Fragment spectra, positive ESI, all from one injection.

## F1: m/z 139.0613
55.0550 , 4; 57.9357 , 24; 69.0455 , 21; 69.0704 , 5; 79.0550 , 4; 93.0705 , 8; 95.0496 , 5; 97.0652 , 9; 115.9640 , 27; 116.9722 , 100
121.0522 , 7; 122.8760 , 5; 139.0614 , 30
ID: Fragments with one fitting formula: 97.0652 C6H9O+, 95.0496 C6H7O+. tR 15.5 min.

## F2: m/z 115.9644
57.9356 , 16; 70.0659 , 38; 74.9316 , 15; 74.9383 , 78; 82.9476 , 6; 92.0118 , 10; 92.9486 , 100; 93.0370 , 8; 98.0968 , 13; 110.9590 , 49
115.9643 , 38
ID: Reads as inorganic or metal-containing ion. (p = 0.80). tR 15.6 min.

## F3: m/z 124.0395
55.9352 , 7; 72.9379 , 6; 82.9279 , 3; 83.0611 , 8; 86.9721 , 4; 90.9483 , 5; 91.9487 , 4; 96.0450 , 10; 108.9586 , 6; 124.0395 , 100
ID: Ion C6H6NO2+, likely [M+H]+ of C6H5NO2; structure open. tR 15.6 min.

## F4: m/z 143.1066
55.0188 , 12 = C3H3O+; 55.0552 , 79 = C4H7+; 55.9353 , 10; 69.0342 , 8 = C4H5O+; 69.0706 , 12 = C5H9+; 79.0550 , 7 = C6H7+; 81.0706 , 8 = C6H9+; 82.0654 , 6; 83.0494 , 9 = C5H7O+; 83.0863 , 70 = C6H11+
94.9755 , 6; 97.1017 , 100 = C7H13+; 101.9502 , 16; 107.0862 , 13 = C8H11+; 119.9606 , 19; 120.0236 , 27; 125.0964 , 41 = C8H13O+; 128.9208 , 7; 128.9668 , 6; 132.9750 , 10
137.9709 , 62; 143.1073 , 13 = C8H15O2+ precursor
ID: Tentatively gamma-Octanolactone, CCCCC1CCC(=O)O1 (C8H14O2, [M+H]+). Likely class: Lactones. (p = 0.50). tR 16.5 min.
Structure candidates for C8H14O2 [M+H]+, most likely first: gamma-Octanolactone, CCCCC1CCC(=O)O1 50%; CCCC1CCCC(=O)O1 17%; not listed 33%

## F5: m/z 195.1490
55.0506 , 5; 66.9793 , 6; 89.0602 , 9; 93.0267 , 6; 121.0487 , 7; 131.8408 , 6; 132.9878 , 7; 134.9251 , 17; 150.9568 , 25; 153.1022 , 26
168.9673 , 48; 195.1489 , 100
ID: Mass differences fit C3H6 to 153.1022. tR 16.9 min.

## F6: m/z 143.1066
55.0188 , 14 = C3H3O+; 55.0552 , 81 = C4H7+; 55.9352 , 13; 67.0551 , 10 = C5H7+; 69.0706 , 14 = C5H9+; 79.0551 , 13 = C6H7+; 80.9918 , 7; 81.0705 , 17 = C6H9+; 83.0861 , 75 = C6H11+; 92.0104 , 7
97.0085 , 12; 97.0656 , 9 = C6H9O+; 97.1017 , 100 = C7H13+; 101.9501 , 21; 107.0862 , 16 = C8H11+; 119.9604 , 21; 120.0240 , 16; 125.0963 , 38 = C8H13O+; 128.9512 , 8; 137.9709 , 62
143.1067 , 11 = C8H15O2+ precursor
ID: Tentatively gamma-Octanolactone, CCCCC1CCC(=O)O1 (C8H14O2, [M+H]+). (p = 0.51). tR 17.8 min.
Structure candidates for C8H14O2 [M+H]+, most likely first: gamma-Octanolactone, CCCCC1CCC(=O)O1 51%; CCCC1CCCC(=O)O1 17%; not listed 32%

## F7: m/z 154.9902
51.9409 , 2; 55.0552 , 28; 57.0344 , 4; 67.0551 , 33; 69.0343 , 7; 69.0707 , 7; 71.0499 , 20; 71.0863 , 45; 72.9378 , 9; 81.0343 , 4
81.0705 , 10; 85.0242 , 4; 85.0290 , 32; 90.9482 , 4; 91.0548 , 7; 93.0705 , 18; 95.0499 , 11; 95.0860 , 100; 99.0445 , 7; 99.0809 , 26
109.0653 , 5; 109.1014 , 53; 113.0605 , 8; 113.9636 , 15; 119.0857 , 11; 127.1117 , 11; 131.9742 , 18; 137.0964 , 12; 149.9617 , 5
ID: Reads as inorganic or metal-containing ion. A better scan would help confirm this. (p = 0.78). tR 18.0 min.

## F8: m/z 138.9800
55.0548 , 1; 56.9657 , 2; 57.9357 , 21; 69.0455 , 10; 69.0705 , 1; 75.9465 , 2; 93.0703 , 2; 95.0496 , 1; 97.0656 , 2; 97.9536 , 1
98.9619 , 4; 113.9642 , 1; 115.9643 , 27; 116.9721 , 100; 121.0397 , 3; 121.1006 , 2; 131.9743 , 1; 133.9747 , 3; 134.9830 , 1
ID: Reads as inorganic or metal-containing ion. (p = 0.80). tR 18.0 min.

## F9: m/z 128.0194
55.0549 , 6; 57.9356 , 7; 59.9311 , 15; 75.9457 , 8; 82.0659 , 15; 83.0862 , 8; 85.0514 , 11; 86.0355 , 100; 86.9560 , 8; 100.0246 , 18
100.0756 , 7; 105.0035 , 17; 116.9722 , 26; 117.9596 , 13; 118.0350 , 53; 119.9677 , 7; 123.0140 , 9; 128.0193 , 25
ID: Mass differences fit CO to 100.0246. tR 18.0 min.

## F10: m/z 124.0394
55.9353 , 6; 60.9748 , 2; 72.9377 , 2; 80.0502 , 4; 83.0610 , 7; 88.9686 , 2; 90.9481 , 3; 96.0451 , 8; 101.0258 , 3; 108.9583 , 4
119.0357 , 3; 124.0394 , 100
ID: Ion C6H6NO2+, likely [M+H]+ of C6H5NO2; structure open. tR 18.1 min.

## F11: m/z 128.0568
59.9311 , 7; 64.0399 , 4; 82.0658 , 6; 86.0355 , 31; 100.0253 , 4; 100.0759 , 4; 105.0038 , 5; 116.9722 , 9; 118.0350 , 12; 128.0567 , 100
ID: Tentatively Ammeline, Nc1nc(N)nc(O)n1 or a related isomer (C3H5N5O, [M+H]+). tR 18.1 min.

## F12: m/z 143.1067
55.0188 , 13 = C3H3O+; 55.0552 , 79 = C4H7+; 55.9352 , 7; 57.0709 , 5 = C4H9+; 59.0499 , 9 = C3H7O+; 69.0345 , 7 = C4H5O+; 69.0705 , 14 = C5H9+; 73.1074 , 6; 79.0545 , 6 = C6H7+; 81.0705 , 9 = C6H9+
83.0862 , 58 = C6H11+; 86.8735 , 7; 97.0079 , 8; 97.1016 , 100 = C7H13+; 101.9504 , 15; 107.0857 , 12 = C8H11+; 119.9604 , 25; 120.0238 , 20; 125.0959 , 41 = C8H13O+; 128.9509 , 9
137.9708 , 52; 143.1065 , 12 = C8H15O2+ precursor
ID: Tentatively gamma-Octanolactone, CCCCC1CCC(=O)O1 (C8H14O2, [M+H]+). (p = 0.51). tR 18.2 min.
Structure candidates for C8H14O2 [M+H]+, most likely first: gamma-Octanolactone, CCCCC1CCC(=O)O1 51%; CCCC1CCCC(=O)O1 17%; not listed 32%

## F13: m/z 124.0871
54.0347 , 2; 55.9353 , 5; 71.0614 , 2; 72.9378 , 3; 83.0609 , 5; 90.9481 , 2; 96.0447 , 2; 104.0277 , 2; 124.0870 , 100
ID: Ion formula probably C6H10N3+. tR 18.8 min.

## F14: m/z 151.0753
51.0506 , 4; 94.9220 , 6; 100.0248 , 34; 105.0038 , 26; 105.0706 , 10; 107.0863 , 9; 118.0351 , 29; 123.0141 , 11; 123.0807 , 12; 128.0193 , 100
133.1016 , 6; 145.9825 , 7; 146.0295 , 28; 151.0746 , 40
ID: Ion formula probably C9H11O2+. Some main peaks are unassigned, so the spectrum may be mixed. tR 19.3 min.

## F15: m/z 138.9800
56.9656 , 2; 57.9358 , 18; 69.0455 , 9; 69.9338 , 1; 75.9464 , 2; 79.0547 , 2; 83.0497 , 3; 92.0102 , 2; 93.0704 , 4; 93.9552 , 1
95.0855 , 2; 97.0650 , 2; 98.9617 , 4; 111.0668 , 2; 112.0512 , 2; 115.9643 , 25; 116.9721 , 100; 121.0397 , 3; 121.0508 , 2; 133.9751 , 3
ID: Reads as inorganic or metal-containing ion. (p = 0.80). tR 19.3 min.

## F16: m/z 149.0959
51.9066 , 10; 65.0394 , 24 = C5H5+; 69.0342 , 12 = C4H5O+; 79.0550 , 25 = C6H7+; 91.0544 , 12 = C7H7+; 93.0703 , 64 = C7H9+; 105.0342 , 13 = C7H5O+; 107.0859 , 19 = C8H11+; 111.0444 , 12; 121.0286 , 100
121.0396 , 15; 121.0650 , 30 = C8H9O+; 121.1011 , 40 = C9H13+; 131.0854 , 94 = C10H11+; 149.0961 , 87 = C10H13O+ precursor
ID: Ion formula C10H13O+; adduct and structure open. (p = 1.00). tR 20.5 min.

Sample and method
Acquired on: Q Exactive
Material: sewage sludge
Method: iterative inclusion list acquisition
Study: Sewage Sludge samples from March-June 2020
